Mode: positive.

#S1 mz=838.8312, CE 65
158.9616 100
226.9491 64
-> Probably not a sample metabolite as such: salt cluster ion, C12O12F18Na7+. RT = 6.1 min

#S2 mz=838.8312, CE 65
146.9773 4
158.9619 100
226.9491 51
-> Probably not a sample metabolite as such: salt cluster ion, C12O12F18Na7+. A better scan would help confirm this. RT = 6.3 min

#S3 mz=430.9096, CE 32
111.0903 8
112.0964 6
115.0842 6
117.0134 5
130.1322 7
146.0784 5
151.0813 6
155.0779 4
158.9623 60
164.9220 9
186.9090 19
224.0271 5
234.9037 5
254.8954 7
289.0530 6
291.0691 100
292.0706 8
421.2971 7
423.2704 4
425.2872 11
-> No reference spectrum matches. No formula scored well. Low-mass fragments fit 130.1322 C6H16N3+, 111.0903 C6H11N2+. RT = 6.3 min

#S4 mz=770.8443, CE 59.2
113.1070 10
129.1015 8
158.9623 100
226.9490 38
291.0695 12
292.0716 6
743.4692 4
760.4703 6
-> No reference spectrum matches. No formula scored well. Low-mass fragments fit 129.1015 C6H13N2O+, 113.1070 C6H13N2+. RT = 6.3 min

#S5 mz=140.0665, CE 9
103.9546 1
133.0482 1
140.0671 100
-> Ion formula probably C5H11NNaO2+. This ion alone may not settle the call. RT = 5.9 min

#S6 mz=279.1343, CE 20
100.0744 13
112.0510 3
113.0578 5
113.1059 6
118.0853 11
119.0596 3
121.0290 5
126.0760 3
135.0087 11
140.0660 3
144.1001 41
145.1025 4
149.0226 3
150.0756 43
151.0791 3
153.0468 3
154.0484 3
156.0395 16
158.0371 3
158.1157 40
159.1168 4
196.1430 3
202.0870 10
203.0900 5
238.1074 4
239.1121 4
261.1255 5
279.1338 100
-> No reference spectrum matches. Formula candidates: C11H23N2O4S+ 0.09. Low-mass fragments fit 119.0596 C7H7N2+, 118.0853 C5H12NO2+, 113.1059 C6H13N2+. RT = 5.8 min

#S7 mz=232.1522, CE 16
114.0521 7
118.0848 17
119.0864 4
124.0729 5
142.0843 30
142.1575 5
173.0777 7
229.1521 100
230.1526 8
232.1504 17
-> Ion formula probably C11H22NO4+. A better scan would help confirm this. Some main peaks are unassigned, so the spectrum may be mixed. RT = 5.7 min

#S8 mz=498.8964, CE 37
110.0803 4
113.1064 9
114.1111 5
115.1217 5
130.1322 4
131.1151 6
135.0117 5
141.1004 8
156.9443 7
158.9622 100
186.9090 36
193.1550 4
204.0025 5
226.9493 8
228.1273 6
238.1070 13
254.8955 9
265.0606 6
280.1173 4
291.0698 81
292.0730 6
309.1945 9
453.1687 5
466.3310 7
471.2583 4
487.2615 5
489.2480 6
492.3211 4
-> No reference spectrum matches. No formula scored well. Low-mass fragments fit 115.1217 C6H15N2+, 113.1064 C6H13N2+. RT = 6.2 min

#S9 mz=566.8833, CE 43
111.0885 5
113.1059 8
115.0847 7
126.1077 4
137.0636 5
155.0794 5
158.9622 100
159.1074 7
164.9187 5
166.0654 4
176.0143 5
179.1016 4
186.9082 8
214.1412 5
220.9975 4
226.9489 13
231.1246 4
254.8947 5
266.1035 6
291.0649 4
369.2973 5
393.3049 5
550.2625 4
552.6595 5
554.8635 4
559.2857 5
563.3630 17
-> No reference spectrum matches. No formula scored well. Low-mass fragments fit 115.0847 C5H11N2O+, 113.1059 C6H13N2+. RT = 6.2 min

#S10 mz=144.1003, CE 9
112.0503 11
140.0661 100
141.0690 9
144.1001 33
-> The ion is C7H14NO2+. A better scan would help confirm this. Some main peaks are unassigned, so the spectrum may be mixed. RT = 5.9 min

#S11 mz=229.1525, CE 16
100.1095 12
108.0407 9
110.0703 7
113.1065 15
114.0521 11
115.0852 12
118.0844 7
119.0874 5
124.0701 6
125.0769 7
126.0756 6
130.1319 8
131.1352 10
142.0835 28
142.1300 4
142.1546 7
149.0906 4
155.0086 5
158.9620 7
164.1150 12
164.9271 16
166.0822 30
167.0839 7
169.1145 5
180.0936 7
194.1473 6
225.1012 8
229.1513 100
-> Ion formula probably C11H21N2O3+. A better scan would help confirm this. RT = 5.9 min

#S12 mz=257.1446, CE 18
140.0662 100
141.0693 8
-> Ion formula probably C10H22N2NaO4+. A better scan would help confirm this. RT = 6.0 min.
Peak formulas, by exact mass: 140.0662 C5H11NNaO2+

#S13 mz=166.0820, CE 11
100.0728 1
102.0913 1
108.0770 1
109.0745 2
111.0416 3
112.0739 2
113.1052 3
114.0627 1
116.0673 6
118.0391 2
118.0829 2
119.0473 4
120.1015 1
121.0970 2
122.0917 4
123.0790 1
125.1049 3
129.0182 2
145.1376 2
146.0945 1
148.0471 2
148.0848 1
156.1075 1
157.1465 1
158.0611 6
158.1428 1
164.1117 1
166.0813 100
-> Ion formula probably C7H13NNaO2+. A better scan would help confirm this. RT = 5.7 min

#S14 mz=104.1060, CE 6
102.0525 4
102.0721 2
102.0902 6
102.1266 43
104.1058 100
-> Ion formula probably C5H14NO+. Possibly formed in the source. RT = 5.6 min

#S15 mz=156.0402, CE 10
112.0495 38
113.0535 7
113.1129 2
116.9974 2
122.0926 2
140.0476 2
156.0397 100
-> Ion formula probably C5H11KNO2+. This ion alone may not settle the call. RT = 5.8 min

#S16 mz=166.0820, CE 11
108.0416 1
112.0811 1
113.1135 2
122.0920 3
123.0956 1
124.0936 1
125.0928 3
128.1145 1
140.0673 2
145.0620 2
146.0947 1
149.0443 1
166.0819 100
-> Ion formula probably C7H13NNaO2+. This ion alone may not settle the call. RT = 5.9 min

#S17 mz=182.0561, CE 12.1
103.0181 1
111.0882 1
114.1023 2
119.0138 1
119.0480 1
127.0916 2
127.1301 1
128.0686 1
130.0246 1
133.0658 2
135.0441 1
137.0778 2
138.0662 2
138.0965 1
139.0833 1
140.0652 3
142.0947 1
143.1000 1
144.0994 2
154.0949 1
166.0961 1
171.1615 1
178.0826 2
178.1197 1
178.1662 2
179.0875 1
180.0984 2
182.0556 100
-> Ion formula probably C7H13KNO2+. This ion alone may not settle the call. RT = 5.7 min

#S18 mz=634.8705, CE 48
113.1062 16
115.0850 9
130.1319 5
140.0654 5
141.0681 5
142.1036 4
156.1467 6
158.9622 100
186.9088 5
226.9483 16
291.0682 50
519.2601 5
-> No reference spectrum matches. No formula scored well. Low-mass fragments fit 130.1319 C6H16N3+, 115.0850 C5H11N2O+, 113.1062 C6H13N2+. RT = 6.2 min

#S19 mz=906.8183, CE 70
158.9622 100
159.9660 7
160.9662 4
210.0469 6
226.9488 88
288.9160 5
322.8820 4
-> Probably not a sample metabolite as such: salt cluster ion, C13H9O22F6Na12+. RT = 6.2 min

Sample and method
Source: Homo sapiens
Acquired on: Agilent 6550 QTOF
Method: HILIC positive mode
Clinical group: unexplained infertility
Material: follicular fluid
Sample: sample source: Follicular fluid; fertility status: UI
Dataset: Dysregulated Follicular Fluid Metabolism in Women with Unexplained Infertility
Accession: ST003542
